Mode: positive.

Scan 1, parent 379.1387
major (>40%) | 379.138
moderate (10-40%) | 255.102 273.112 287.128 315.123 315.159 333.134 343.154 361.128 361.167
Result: The ion is C19H23O8+. Retention time: 312 s.
Assigned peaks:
- m/z 255.102 C16H15O3+
- m/z 273.112 C16H17O4+
- m/z 287.128 C17H19O4+ loss of C2H4O4
- m/z 315.123 C18H19O5+ loss of CH2O2 + H2O
- m/z 333.134 C18H21O6+ loss of CH2O2
- m/z 361.128 C19H21O7+ loss of H2O
- m/z 379.138 precursor

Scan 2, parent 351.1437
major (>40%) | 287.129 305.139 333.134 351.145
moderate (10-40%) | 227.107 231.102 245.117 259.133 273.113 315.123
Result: Ion C18H23O7+, likely [M+H]+ of C18H22O7; structure open. Retention time: 315 s.
Assigned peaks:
- m/z 227.107 C15H15O2+
- m/z 231.102 C14H15O3+
- m/z 245.117 C15H17O3+
- m/z 259.133 C16H19O3+ loss of C2H4O4
- m/z 273.113 C16H17O4+ loss of C2H6O3
- m/z 287.129 C17H19O4+ loss of CH2O2 + H2O
- m/z 305.139 C17H21O5+ loss of CH2O2
- m/z 315.123 C18H19O5+ loss of 2 H2O
- m/z 351.145 precursor

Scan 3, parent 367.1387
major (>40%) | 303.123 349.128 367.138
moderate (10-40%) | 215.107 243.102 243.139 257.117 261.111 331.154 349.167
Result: Ion C18H23O8+, likely [M+H]+ of C18H22O8; structure open. Retention time: 313 s.
Assigned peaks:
- m/z 215.107 C14H15O2+
- m/z 243.102 C15H15O3+
- m/z 243.139 C16H19O2+
- m/z 257.117 C16H17O3+
- m/z 261.111 C15H17O4+
- m/z 303.123 C17H19O5+ loss of CH2O2 + H2O
- m/z 349.128 C18H21O7+ loss of H2O
- m/z 367.138 precursor

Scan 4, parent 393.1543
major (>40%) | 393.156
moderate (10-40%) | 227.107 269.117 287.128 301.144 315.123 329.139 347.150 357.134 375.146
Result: Ion C20H25O8+, likely [M+H]+ of C20H24O8; structure open. Retention time: 310 s.
Assigned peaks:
- m/z 227.107 C15H15O2+
- m/z 269.117 C17H17O3+
- m/z 287.128 C17H19O4+
- m/z 301.144 C18H21O4+ loss of C2H4O4
- m/z 315.123 C18H19O5+ loss of C2H6O3
- m/z 329.139 C19H21O5+ loss of CH2O2 + H2O
- m/z 357.134 C20H21O6+ loss of 2 H2O
- m/z 393.156 precursor

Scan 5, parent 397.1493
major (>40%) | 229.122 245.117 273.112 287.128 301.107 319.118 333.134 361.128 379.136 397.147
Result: Ion C19H25O9+, likely [M+H]+ of C19H24O9; structure open. Retention time: 315 s.
Assigned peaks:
- m/z 229.122 C15H17O2+
- m/z 245.117 C15H17O3+
- m/z 273.112 C16H17O4+
- m/z 287.128 C17H19O4+
- m/z 301.107 C17H17O5+ loss of C2H8O4
- m/z 319.118 C17H19O6+ loss of C2H6O3
- m/z 333.134 C18H21O6+ loss of CH2O2 + H2O
- m/z 361.128 C19H21O7+ loss of 2 H2O
- m/z 397.147 precursor

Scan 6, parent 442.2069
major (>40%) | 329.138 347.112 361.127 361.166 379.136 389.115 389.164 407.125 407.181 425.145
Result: Ion C21H32NO9+, likely [M+NH4]+ of C21H28O9; structure open. Retention time: 312 s.

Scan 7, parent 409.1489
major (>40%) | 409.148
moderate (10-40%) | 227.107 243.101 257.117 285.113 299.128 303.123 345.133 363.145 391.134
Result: The ion is C20H25O9+. Retention time: 314 s.
Assigned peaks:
- m/z 227.107 C15H15O2+
- m/z 243.101 C15H15O3+
- m/z 257.117 C16H17O3+
- m/z 285.113 C17H17O4+
- m/z 299.128 C18H19O4+
- m/z 303.123 C17H19O5+
- m/z 345.133 C19H21O6+ loss of CH2O2 + H2O
- m/z 363.145 C19H23O7+ loss of CH2O2
- m/z 409.148 precursor

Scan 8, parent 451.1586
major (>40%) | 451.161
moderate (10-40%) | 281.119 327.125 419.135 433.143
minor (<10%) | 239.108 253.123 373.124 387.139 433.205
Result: The ion is C22H27O10+. This scan alone may not settle the call. Retention time: 313 s.

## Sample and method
Source given for the study: environmental samples
Mass spectrometer: Q Exactive
Sample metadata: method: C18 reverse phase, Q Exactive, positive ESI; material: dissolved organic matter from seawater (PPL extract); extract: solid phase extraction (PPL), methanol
Dataset: Lab ETNP 2017 and 2018
Repository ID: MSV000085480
